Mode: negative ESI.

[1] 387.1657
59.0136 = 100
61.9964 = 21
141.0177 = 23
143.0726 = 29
Best ion formula, uncertain: C18H27O9-. The spectrum may be mixed. RT 2.1 min. Energy setting: 30.
Peak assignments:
59.0136 C2H3O2-

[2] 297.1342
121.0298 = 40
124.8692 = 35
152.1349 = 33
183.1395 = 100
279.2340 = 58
Best ion formula, uncertain: C15H21O6-. The spectrum may be mixed. RT 2.1 min. Energy setting: 30.
Peak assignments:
183.1395 C11H19O2-
121.0298 C7H5O2-

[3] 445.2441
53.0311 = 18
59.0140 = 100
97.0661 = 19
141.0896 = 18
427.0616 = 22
Best ion formula, uncertain: C22H37O9-. A better scan would help confirm this. The spectrum may be mixed. RT 2.1 min. Energy setting: 30.
Peak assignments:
97.0661 C6H9O-
59.0140 C2H3O2-

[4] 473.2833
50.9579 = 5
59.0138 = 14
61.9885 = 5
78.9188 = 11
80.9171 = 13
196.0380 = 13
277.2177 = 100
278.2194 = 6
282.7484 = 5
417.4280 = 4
No formula scored well. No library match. The spectrum may be mixed. RT 2.1 min. Energy setting: 30.

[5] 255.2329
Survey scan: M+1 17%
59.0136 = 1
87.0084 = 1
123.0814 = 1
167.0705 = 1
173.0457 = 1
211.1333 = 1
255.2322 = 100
Likely formula C16H32O2 ([M-H]-, ion C16H31O2-). RT 2.1 min. Energy setting: 30.

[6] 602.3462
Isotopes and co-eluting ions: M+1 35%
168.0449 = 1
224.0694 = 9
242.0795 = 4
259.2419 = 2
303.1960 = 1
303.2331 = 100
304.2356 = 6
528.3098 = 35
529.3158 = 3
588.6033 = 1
Probably LPC 20:4, C28H50NO7P, as [M+CH3COO]-. RT 2.1 min. Energy setting: 30.
Peak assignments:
528.3098 C27H47NO7P- loss of C3H6O2
303.2331 C20H31O2-
224.0694 C7H15NO5P-

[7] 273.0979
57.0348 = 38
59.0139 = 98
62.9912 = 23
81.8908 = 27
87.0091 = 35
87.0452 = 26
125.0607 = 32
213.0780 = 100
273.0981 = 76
Ion formula C12H17O7-; adduct and structure open. The spectrum may be mixed. RT 2.1 min. Energy setting: 30.
Peak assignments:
273.0981 C12H17O7- (precursor)
125.0607 C7H9O2-
87.0452 C4H7O2-
87.0091 C3H3O3-
59.0139 C2H3O2-
57.0348 C3H5O-

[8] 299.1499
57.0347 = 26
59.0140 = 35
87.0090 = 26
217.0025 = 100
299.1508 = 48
Best ion formula, uncertain: C15H23O6-. Another ion of the same compound would help confirm this. The spectrum may be mixed. RT 2.1 min. Energy setting: 30.

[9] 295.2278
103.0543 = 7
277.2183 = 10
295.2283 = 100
Likely formula C18H32O3 ([M-H]-, ion C18H31O3-). A better scan would help confirm this. The spectrum may be mixed. RT 2.1 min. Energy setting: 30.
Peak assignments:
295.2283 C18H31O3- (precursor)
277.2183 C18H29O2- loss of H2O

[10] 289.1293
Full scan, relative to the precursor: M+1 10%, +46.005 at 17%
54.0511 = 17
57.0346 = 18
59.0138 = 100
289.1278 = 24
Best ion formula, uncertain: C13H21O7-. RT 2.1 min. Energy setting: 30.
Peak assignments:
289.1278 C13H21O7- (precursor)
59.0138 C2H3O2-
57.0346 C3H5O-

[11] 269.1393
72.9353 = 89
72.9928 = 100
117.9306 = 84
Best ion formula, uncertain: C14H21O5-. The spectrum may be mixed. RT 2.1 min. Energy setting: 30.

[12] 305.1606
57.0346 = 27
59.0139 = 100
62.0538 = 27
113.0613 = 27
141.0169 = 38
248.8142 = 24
Best ion formula, uncertain: C14H25O7-. A better scan would help confirm this. The spectrum may be mixed. RT 2.1 min. Energy setting: 30.
Peak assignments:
113.0613 C6H9O2-
59.0139 C2H3O2-
57.0346 C3H5O-

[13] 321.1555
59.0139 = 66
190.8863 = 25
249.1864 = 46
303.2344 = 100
Ion formula C14H25O8-; adduct and structure open. A better scan would help confirm this. The spectrum may be mixed. RT 2.1 min. Energy setting: 30.

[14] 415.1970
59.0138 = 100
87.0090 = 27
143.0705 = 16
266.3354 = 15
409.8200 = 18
Best ion formula, uncertain: C20H31O9-. The spectrum may be mixed. RT 2.1 min. Energy setting: 30.
Peak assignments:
143.0705 C7H11O3-
87.0090 C3H3O3-
59.0138 C2H3O2-

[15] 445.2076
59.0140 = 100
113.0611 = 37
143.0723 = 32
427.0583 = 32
Best ion formula, uncertain: C21H33O10-. The spectrum may be mixed. RT 2.1 min. Energy setting: 30.
Peak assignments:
143.0723 C7H11O3-
113.0611 C6H9O2-
59.0140 C2H3O2-

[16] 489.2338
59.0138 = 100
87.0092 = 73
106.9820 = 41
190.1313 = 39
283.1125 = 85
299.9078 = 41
Best ion formula, uncertain: C23H37O11-. A better scan would help confirm this. Much of the strong signal is not assigned to this ion. The spectrum may be mixed. RT 2.1 min. Energy setting: 30.

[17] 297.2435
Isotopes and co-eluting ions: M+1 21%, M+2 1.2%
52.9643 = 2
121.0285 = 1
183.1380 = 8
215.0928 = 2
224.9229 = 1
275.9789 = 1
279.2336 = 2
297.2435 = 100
Tentatively the lipid FA 18:1;O (C18H34O3, [M-H]-). RT 2.1 min. Energy setting: 30.

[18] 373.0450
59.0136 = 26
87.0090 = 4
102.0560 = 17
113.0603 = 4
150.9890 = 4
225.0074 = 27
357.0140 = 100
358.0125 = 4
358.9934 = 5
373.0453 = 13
Ranked ion formulas (unconfirmed): C15H18ClN2O3S2- (78% of fragment height). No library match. The spectrum may be mixed. RT 2.1 min. Energy setting: 30.

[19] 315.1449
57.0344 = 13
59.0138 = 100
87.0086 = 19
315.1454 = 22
Best ion formula, uncertain: C15H23O7-. The spectrum may be mixed. RT 2.2 min. Energy setting: 30.
Peak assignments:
315.1454 C15H23O7- (precursor)
87.0086 C3H3O3-
59.0138 C2H3O2-
57.0344 C3H5O-

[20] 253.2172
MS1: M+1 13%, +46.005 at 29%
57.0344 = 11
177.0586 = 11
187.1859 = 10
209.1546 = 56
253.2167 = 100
Likely formula C16H30O2 ([M-H]-, ion C16H29O2-). RT 2.2 min. Energy setting: 30.
Peak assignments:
253.2167 C16H29O2- (precursor)
209.1546 C13H21O2- loss of C3H8
57.0344 C3H5O-

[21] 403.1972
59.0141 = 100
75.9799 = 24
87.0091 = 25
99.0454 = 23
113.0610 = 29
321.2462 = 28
Best ion formula, uncertain: C19H31O9-. The spectrum may be mixed. RT 2.2 min. Energy setting: 30.
Peak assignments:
113.0610 C6H9O2-
99.0454 C5H7O2-
87.0091 C3H3O3-
59.0141 C2H3O2-

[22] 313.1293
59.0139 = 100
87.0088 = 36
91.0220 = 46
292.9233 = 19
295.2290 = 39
Best ion formula, uncertain: C15H21O7-. A better scan would help confirm this. The spectrum may be mixed. RT 2.2 min. Energy setting: 30.
Peak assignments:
87.0088 C3H3O3-
59.0139 C2H3O2-

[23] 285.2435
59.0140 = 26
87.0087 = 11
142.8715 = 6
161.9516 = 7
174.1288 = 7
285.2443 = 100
Best ion formula, uncertain: C17H33O3-. A better scan would help confirm this. The spectrum may be mixed. RT 2.2 min. Energy setting: 30.
Peak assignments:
285.2443 C17H33O3- (precursor)
87.0087 C3H3O3-
59.0140 C2H3O2-

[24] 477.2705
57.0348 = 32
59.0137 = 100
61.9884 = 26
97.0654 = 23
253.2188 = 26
No formula scored well. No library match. The spectrum may be mixed. RT 2.2 min. Energy setting: 30.

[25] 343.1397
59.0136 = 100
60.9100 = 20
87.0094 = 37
Best ion formula, uncertain: C16H23O8-. The spectrum may be mixed. RT 2.2 min. Energy setting: 30.
Peak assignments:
87.0094 C3H3O3-
59.0136 C2H3O2-

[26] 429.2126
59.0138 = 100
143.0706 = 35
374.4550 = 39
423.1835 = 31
Best ion formula, uncertain: C21H33O9-. The spectrum may be mixed. RT 2.2 min. Energy setting: 30.
Peak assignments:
143.0706 C7H11O3-
59.0138 C2H3O2-

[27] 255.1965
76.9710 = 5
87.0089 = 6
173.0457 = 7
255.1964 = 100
Best ion formula, uncertain: C15H27O3-. The spectrum may be mixed. RT 2.2 min. Energy setting: 30.

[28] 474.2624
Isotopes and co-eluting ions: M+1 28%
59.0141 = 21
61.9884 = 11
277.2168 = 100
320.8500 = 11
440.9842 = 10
Best ion formula, uncertain: C23H41NO7P-. RT 2.2 min. Energy setting: 30.
Peak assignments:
277.2168 C18H29O2-
59.0141 C2H3O2-

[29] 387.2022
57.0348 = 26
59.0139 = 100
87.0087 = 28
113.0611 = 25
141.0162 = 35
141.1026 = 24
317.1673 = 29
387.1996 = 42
Best ion formula, uncertain: C19H31O8-. The spectrum may be mixed. RT 2.2 min. Energy setting: 30.
Peak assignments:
387.1996 C19H31O8- (precursor)
113.0611 C6H9O2-
87.0087 C3H3O3-
59.0139 C2H3O2-
57.0348 C3H5O-

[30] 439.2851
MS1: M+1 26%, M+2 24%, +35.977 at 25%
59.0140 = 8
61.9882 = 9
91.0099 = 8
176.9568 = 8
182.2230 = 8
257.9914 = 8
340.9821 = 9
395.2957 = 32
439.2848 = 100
Best ion formula, uncertain: C28H39O4-. A better scan would help confirm this. RT 2.2 min. Energy setting: 30.

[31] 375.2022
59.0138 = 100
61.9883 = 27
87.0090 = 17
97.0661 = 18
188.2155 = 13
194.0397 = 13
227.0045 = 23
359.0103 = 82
Ion formula C18H31O8-; adduct and structure open. A better scan would help confirm this. Much of the strong signal is not assigned to this ion. The spectrum may be mixed. RT 2.2 min. Energy setting: 30.

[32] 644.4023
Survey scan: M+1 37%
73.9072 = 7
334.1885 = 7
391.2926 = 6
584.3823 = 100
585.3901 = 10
Best ion formula, uncertain: C34H54N5O7-. RT 2.2 min. Energy setting: 30.
Peak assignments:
584.3823 C32H50N5O5- loss of C2H4O2
391.2926 C18H39N4O5-
334.1885 C16H24N5O3-

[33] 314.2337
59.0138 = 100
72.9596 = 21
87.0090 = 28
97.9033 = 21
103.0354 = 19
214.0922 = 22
Best ion formula, uncertain: C17H32NO4-. Another ion of the same compound would help confirm this. The spectrum may be mixed. RT 2.2 min. Energy setting: 30.
Peak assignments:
87.0090 C3H3O3-
59.0138 C2H3O2-

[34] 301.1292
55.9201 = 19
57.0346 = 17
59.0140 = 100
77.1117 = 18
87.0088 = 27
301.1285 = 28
Best ion formula, uncertain: C14H21O7-. The spectrum may be mixed. RT 2.2 min. Energy setting: 30.
Peak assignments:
301.1285 C14H21O7- (precursor)
87.0088 C3H3O3-
59.0140 C2H3O2-
57.0346 C3H5O-

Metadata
Organism or sample type: Caenorhabditis elegans
Acquired on: Thermo Orbitrap ID-X Tribrid
This injection: time: day 1 adult; genotype: wild type; method: negative mode lipidomics, C18; material: whole worms (day 1 adults); medium: NGM plates with OP50, 51 mM NaCl; sample source: C.Elegans tissue
Project: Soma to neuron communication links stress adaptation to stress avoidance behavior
